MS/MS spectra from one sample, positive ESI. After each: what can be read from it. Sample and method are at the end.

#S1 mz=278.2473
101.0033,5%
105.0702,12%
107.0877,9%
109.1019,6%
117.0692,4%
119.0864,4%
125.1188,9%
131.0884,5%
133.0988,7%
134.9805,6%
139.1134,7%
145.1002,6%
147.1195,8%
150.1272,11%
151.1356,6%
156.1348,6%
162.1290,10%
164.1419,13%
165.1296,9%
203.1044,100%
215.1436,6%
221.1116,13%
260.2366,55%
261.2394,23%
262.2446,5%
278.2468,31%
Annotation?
Tentative composition C18H32NO+. Some main peaks are unassigned, so the spectrum may be mixed. It comes off at 3.2 min.

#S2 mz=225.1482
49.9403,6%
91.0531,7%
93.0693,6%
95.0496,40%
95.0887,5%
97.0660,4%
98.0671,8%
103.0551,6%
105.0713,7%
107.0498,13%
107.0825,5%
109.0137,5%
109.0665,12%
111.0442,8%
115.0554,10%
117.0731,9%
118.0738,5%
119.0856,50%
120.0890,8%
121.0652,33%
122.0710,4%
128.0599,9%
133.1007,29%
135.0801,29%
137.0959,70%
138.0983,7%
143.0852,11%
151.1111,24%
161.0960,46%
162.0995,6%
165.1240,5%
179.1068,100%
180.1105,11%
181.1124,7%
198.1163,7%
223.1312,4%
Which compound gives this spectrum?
C13H21O3+; most likely C13H20O3 as [M+H]+. No structure assigned. Estimated probability 0.85. It comes off at 3.6 min.
Assigned peaks: 91.0531: C7H7+ | 93.0693: C7H9+ | 95.0496: C6H7O+ | 103.0551: C8H7+ | 107.0498: C7H7O+ | 111.0442: C6H7O2+ | 119.0856: C9H11+ | 121.0652: C8H9O+ | 133.1007: C10H13+ (loss of C3H8O3) | 135.0801: C9H11O+ (loss of C4H10O2) | 137.0959: C9H13O+ (loss of C4H8O2) | 143.0852: C11H11+ (loss of C2H10O3) | 151.1111: C10H15O+ (loss of C3H6O2) | 161.0960: C11H13O+ (loss of C2H8O2) | 179.1068: C11H15O2+ (loss of C2H6O)

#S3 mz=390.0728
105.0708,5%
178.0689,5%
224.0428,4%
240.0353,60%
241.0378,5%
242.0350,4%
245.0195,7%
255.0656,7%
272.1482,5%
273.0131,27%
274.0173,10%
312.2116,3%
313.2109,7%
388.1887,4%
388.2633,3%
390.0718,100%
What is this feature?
By mass alone: 105.0708 C8H9+. It comes off at 6.4 min.

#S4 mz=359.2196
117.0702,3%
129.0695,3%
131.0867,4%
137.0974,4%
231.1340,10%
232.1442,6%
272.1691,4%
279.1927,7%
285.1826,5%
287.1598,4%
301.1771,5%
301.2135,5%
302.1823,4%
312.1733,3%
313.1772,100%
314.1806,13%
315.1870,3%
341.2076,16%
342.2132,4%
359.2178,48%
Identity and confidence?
Tentative composition C20H32NaO4+. Estimated probability 0.51. It comes off at 6.7 min.
Assigned peaks: 231.1340: C13H20NaO2+ | 279.1927: C15H28NaO3+ (loss of C5H4O) | 285.1826: C17H26NaO2+ (loss of C3H6O2) | 301.1771: C17H26NaO3+ (loss of C3H6O) | 301.2135: C18H30NaO2+ (loss of C2H2O2) | 313.1772: C18H26NaO3+ (loss of C2H6O) | 341.2076: C20H30NaO3+ (loss of H2O) | 359.2178: C20H32NaO4+ (precursor)

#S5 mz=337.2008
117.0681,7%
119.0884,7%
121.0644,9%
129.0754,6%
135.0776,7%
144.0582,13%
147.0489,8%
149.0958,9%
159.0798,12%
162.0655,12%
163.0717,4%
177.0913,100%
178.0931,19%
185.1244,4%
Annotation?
Tentative composition C19H29O5+. Estimated probability 0.70. It comes off at 7.0 min.
Assigned peaks: 121.0644: C8H9O+ | 149.0958: C10H13O+ | 159.0798: C11H11O+ | 177.0913: C11H13O2+

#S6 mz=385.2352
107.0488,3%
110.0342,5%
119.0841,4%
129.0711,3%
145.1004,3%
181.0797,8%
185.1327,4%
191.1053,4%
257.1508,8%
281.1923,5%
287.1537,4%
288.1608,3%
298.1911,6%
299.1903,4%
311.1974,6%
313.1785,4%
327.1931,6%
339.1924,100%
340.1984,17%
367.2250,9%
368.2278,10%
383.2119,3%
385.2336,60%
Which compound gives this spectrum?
C22H34NaO4+; most likely C22H34O4 as [M+Na]+. No structure assigned. Estimated probability 0.73. It comes off at 7.2 min.
Assigned peaks: 185.1327: C14H17+ | 257.1508: C15H22NaO2+ | 311.1974: C19H28NaO2+ (loss of C3H6O2) | 339.1924: C20H28NaO3+ (loss of C2H6O) | 367.2250: C22H32NaO3+ (loss of H2O) | 385.2336: C22H34NaO4+ (precursor)

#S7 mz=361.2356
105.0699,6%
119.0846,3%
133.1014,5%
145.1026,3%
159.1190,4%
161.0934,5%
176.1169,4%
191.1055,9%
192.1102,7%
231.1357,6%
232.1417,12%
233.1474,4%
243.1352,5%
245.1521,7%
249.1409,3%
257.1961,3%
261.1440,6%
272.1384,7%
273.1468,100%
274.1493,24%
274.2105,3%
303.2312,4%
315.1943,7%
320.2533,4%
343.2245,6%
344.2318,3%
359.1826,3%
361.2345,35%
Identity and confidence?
Tentative composition C20H34NaO4+. Estimated probability 0.59. It comes off at 7.3 min.
Assigned peaks: 105.0699: C8H9+ | 133.1014: C10H13+ | 161.0934: C9H14NaO+ | 191.1055: C12H15O2+ | 231.1357: C13H20NaO2+ | 243.1352: C14H20NaO2+ | 245.1521: C14H22NaO2+ | 273.1468: C15H22NaO3+ (loss of C5H12O) | 315.1943: C18H28NaO3+ (loss of C2H6O) | 343.2245: C20H32NaO3+ (loss of H2O) | 361.2345: C20H34NaO4+ (precursor)

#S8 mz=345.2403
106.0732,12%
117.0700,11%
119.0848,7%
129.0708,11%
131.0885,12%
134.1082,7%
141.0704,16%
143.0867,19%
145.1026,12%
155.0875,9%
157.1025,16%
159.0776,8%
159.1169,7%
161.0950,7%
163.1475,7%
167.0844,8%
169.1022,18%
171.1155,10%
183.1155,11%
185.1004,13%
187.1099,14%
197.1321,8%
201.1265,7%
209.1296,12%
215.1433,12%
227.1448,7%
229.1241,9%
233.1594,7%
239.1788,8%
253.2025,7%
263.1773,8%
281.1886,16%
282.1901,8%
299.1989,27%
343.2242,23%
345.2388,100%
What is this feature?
Mass differences fit C2H6O to 299.1989. By mass alone: 163.1475 C12H19+, 159.1169 C12H15+, 141.0704 C11H9+, 129.0708 C10H9+, 119.0848 C9H11+, 117.0700 C9H9+. It comes off at 7.3 min.

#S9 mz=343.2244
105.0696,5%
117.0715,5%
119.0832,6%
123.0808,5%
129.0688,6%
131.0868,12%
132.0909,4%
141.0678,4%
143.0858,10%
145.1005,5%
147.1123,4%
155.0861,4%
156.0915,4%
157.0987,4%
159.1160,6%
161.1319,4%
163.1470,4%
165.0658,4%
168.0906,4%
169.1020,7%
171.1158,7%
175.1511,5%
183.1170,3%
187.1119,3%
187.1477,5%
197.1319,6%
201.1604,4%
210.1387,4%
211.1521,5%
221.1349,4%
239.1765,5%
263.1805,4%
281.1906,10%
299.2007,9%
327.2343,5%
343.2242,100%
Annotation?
Tentative composition C20H32NaO3+. Estimated probability 0.85. It comes off at 7.4 min.
Assigned peaks: 105.0696: C8H9+ | 123.0808: C8H11O+ | 129.0688: C10H9+ | 143.0858: C11H11+ | 145.1005: C11H13+ | 155.0861: C12H11+ | 159.1160: C12H15+ | 161.1319: C12H17+ | 163.1470: C12H19+ | 169.1020: C13H13+ | 171.1158: C13H15+ | 183.1170: C14H15+ | 187.1119: C13H15O+ | 187.1477: C14H19+ | 343.2242: C20H32NaO3+ (precursor)

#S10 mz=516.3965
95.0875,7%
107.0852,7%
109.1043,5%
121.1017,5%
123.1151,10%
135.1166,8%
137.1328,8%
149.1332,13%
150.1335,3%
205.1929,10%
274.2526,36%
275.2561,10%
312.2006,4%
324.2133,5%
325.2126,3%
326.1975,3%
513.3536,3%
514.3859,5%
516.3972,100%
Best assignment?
By mass alone: 149.1332 C11H17+, 137.1328 C10H17+, 135.1166 C10H15+, 121.1017 C9H13+, 107.0852 C8H11+. It comes off at 7.4 min.

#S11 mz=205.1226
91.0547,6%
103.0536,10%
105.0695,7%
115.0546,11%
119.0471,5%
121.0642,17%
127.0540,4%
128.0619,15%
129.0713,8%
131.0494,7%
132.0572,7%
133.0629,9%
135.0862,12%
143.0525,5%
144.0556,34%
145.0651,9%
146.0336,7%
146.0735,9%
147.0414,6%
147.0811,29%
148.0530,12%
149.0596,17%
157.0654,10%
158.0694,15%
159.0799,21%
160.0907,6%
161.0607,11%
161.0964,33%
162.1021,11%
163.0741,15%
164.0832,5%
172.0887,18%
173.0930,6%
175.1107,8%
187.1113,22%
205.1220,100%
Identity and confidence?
Ion formula C13H17O2+; adduct and structure open. Estimated probability 1.00. It comes off at 7.5 min.
Assigned peaks: 91.0547: C7H7+ | 103.0536: C8H7+ | 105.0695: C8H9+ | 115.0546: C9H7+ (loss of C4H10O2) | 121.0642: C8H9O+ (loss of C5H8O) | 127.0540: C10H7+ (loss of C3H10O2) | 128.0619: C10H8+• | 131.0494: C9H7O+ (loss of C4H10O) | 132.0572: C9H8O+• | 145.0651: C10H9O+ (loss of C3H8O) | 146.0735: C10H10O+• | 147.0811: C10H11O+ (loss of C3H6O) | 149.0596: C9H9O2+ (loss of C4H8) | 157.0654: C11H9O+ (loss of C2H8O) | 159.0799: C11H11O+ (loss of C2H6O) | 161.0607: C10H9O2+ (loss of C3H8) | 161.0964: C11H13O+ (loss of C2H4O) | 163.0741: C10H11O2+ (loss of C3H6) | 164.0832: C10H12O2+• | 172.0887: C12H12O+• | 175.1107: C12H15O+ (loss of CH2O) | 187.1113: C13H15O+ (loss of H2O) | 205.1220: C13H17O2+ (precursor)

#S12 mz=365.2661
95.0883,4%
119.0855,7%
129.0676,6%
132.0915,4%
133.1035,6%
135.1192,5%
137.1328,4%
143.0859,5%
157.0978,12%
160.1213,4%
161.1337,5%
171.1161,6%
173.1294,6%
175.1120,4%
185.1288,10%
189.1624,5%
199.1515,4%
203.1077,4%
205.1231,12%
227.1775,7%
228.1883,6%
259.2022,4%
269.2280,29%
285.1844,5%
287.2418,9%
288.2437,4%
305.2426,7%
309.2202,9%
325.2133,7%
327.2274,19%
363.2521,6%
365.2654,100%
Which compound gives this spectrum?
Mass differences fit C2H4O2 to 305.2426. By mass alone: 143.0859 C11H11+, 137.1328 C10H17+, 119.0855 C9H11+. It comes off at 7.5 min.

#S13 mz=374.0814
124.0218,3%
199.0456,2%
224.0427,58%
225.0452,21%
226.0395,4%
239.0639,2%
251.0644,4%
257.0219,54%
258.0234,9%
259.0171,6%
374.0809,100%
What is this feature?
Tentatively CCOC(=Cc1oc2ccc(Cl)cc2[n+]1CCCS(=O)(=O)[O-])CC or a related isomer (C16H20ClNO5S, [M+H]+). Estimated probability 0.53. It comes off at 7.6 min.
Assigned peaks: 124.0218: C6H6NS+ | 224.0427: C12H13ClS+• | 251.0644: C14H16ClS+ | 257.0219: C11H10ClO5+ | 374.0809: C16H21ClNO5S+ (precursor)
Candidates for C16H20ClNO5S [M+H]+, with the chance of each: CCOC(=Cc1oc2ccc(Cl)cc2[n+]1CCCS(=O)(=O)[O-])CC (0.10) | none of these (0.90)

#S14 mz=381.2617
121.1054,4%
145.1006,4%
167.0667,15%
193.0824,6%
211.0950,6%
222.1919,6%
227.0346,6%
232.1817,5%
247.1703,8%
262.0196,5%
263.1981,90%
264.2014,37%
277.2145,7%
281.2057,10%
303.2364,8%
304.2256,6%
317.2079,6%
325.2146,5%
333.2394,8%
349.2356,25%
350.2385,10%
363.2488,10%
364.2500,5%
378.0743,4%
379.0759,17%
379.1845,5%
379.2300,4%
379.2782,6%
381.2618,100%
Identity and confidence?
Mass differences fit H2O to 363.2488, CH4O to 349.2356. It comes off at 7.6 min.

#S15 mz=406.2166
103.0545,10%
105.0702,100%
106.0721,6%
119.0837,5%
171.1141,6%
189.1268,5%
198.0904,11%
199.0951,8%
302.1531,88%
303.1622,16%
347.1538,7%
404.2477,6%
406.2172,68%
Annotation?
Tentative composition C29H28NO+. Estimated probability 0.72. It comes off at 7.7 min.
Assigned peaks: 103.0545: C8H7+ | 105.0702: C8H9+ | 189.1268: C13H17O+ | 198.0904: C13H12NO+ | 302.1531: C21H20NO+ | 303.1622: C21H21NO+• | 406.2172: C29H28NO+ (precursor)

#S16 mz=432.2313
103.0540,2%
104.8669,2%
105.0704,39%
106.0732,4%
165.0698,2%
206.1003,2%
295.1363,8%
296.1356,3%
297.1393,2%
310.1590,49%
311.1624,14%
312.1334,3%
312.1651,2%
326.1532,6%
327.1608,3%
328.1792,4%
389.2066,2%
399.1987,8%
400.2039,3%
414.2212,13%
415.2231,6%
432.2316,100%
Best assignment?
Mass differences fit H2O to 414.2212. By mass alone: 105.0704 C8H9+. Formula candidates: C23H34N3O3S+ (score 0.33, explains 90%). It comes off at 7.7 min.

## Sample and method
Organism or sample type: Cyanobacteria
MS platform: maXis
Study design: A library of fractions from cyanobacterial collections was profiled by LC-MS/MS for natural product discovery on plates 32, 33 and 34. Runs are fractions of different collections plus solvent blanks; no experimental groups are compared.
Study: Cyanobacteria Plate 32 33 34
